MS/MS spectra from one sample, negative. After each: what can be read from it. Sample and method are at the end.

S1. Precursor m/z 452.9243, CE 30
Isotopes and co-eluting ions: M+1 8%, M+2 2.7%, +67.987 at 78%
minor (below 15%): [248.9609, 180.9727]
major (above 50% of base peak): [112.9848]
Reads as inorganic or metal-containing ion. Retention time: 0.8 min.

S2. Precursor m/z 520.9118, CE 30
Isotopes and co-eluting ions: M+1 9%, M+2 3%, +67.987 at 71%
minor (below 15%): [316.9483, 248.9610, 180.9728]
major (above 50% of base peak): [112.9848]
Reads as inorganic or metal-containing ion. Retention time: 0.8 min.

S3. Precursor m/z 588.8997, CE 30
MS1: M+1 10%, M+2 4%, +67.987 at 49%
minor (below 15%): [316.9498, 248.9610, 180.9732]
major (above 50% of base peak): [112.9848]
Reads as inorganic or metal-containing ion. Retention time: 0.8 min.

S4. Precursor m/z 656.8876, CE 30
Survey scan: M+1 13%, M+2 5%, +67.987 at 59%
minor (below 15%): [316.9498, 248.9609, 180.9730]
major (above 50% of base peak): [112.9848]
Reads as inorganic or metal-containing ion. Retention time: 0.8 min.

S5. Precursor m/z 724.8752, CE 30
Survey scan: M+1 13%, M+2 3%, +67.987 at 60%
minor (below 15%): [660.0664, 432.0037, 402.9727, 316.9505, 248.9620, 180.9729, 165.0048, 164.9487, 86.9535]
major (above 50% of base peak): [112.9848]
Probably not a sample metabolite as such: salt cluster ion, C11H7O18F6Na8-. Retention time: 0.8 min.

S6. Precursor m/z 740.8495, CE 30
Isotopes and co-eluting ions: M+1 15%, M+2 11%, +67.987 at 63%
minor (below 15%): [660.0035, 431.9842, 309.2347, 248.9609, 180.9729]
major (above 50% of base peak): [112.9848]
Probably not a sample metabolite as such: salt cluster ion, C11H11O22Na9K-. Retention time: 0.8 min.

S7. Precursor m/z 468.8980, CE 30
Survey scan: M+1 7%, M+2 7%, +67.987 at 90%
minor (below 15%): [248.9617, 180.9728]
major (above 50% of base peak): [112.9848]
Probably not a sample metabolite as such: salt cluster ion, C7H3O10F6Na3K-. Retention time: 0.8 min.

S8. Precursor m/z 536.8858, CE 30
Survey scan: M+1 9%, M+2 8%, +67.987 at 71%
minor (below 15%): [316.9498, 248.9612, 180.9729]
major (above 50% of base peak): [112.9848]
Reads as inorganic or metal-containing ion. Retention time: 0.8 min.

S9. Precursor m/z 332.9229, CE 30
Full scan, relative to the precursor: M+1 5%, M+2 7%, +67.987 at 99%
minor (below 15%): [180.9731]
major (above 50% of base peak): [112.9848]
Reads as inorganic or metal-containing ion. Retention time: 0.8 min.

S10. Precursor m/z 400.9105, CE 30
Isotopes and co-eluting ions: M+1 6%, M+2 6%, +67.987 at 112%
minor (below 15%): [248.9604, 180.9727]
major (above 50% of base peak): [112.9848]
Probably not a sample metabolite as such: salt cluster ion, C6O6F9NaK-. Retention time: 0.8 min.

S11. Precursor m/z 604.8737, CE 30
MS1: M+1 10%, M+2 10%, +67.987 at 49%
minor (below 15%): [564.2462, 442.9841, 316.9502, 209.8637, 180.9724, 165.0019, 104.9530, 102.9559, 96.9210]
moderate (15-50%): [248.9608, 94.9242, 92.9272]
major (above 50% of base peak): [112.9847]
Reads as inorganic or metal-containing ion. Retention time: 0.8 min.

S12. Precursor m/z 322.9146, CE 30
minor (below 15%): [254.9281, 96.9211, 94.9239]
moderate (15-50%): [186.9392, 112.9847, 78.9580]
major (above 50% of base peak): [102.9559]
Reads as inorganic or metal-containing ion. The spectrum may be mixed. Retention time: 0.8 min.

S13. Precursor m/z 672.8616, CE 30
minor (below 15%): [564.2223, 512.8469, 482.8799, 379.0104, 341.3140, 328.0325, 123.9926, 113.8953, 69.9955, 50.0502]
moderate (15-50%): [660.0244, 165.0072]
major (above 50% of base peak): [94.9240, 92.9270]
Reads as inorganic or metal-containing ion. A better scan would help confirm this. Retention time: 0.8 min.

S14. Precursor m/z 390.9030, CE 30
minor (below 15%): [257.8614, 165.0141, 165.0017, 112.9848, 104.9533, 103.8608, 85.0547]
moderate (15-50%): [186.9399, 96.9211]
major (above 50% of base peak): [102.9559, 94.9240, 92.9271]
Reads as inorganic or metal-containing ion. The spectrum may be mixed. Retention time: 0.8 min.

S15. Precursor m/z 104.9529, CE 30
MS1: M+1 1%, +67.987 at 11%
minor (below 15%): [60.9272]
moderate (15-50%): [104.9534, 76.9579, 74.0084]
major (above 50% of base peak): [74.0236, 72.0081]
Losses from the precursor: CO to 76.9579. No formula scored well. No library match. Retention time: 0.8 min.

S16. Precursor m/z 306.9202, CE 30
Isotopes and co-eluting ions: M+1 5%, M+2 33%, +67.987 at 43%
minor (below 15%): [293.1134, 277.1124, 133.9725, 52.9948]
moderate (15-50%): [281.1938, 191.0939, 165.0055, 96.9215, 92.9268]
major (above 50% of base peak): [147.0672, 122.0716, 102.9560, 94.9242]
Reads as inorganic or metal-containing ion. A better scan would help confirm this. Retention time: 0.8 min.

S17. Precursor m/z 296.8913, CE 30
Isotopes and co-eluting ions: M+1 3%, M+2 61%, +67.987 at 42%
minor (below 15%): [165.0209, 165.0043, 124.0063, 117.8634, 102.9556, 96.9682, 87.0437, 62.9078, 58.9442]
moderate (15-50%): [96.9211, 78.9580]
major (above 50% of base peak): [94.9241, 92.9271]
Reads as inorganic or metal-containing ion. Retention time: 0.8 min.

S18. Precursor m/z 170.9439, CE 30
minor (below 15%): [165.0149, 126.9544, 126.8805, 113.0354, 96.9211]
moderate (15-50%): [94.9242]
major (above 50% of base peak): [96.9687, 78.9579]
Reads as inorganic or metal-containing ion. Retention time: 0.8 min.

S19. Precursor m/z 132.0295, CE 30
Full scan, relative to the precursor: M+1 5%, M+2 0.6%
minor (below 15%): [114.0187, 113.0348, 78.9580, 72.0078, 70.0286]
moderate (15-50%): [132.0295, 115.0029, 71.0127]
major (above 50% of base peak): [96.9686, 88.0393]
Losses from the precursor: NH3 to 115.0029, CO2 to 88.0393. Peaks explained: 115.0029 C4H3O4-, 114.0187 C4H4NO3-, 88.0393 C3H6NO2-, 71.0127 C3H3O2-. Tentatively Aspartic acid, NC(CC(=O)O)C(=O)O (C4H7NO4, [M-H]-). Class: Carboxylic acids and derivatives. Retention time: 0.8 min.
Chance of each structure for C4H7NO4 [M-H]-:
  Aspartic acid, NC(CC(=O)O)C(=O)O: 0.66
  none of these: 0.34

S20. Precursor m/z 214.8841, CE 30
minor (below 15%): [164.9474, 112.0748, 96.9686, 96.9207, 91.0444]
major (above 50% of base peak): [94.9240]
Reads as inorganic or metal-containing ion. The spectrum may be mixed. Retention time: 0.8 min.

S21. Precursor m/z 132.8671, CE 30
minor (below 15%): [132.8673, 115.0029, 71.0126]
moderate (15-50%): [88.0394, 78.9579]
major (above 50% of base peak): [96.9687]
No formula scored well. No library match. The spectrum may be mixed. Retention time: 0.8 min.

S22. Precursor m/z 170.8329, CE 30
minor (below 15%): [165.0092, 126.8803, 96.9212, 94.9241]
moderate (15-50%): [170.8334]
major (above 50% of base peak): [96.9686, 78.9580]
Reads as inorganic or metal-containing ion. The spectrum may be mixed. Retention time: 0.8 min.

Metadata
Organism or sample type: Homo sapiens
MS platform: Thermo Q Exactive Orbitrap
This injection: method: negative mode, reversed phase; treatment: normoxia (control); material: cultured cells; strain: T24 bladder cancer cell line; time: 24 h; chromatography: Reversed phase; Acquity UPLC HSS T3 (150 x 2.1mm,1.8um)
Dataset: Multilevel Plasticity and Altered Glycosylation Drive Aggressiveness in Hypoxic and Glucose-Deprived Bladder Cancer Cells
